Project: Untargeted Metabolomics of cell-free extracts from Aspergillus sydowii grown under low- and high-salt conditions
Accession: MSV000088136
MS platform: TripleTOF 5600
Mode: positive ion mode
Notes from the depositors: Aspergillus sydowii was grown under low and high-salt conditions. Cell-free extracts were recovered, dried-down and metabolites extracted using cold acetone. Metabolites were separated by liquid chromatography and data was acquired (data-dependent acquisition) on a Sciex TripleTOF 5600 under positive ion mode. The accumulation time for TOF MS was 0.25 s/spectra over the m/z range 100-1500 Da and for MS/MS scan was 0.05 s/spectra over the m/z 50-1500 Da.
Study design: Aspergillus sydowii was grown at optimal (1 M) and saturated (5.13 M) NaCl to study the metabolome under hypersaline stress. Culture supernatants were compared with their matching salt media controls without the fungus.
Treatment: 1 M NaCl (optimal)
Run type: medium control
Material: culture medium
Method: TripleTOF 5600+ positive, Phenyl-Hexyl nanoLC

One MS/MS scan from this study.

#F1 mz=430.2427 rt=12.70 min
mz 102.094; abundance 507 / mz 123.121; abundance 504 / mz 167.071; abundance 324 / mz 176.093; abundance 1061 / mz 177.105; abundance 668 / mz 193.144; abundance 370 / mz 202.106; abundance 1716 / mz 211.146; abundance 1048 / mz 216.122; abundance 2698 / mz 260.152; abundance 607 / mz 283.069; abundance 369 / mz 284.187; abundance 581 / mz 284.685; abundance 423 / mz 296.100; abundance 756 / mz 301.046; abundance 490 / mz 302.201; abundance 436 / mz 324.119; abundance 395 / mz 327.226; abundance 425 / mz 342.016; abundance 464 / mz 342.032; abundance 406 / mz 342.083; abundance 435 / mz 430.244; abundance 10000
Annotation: Losses from the precursor: C6H10O4 to 284.187. No formula scored well. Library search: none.
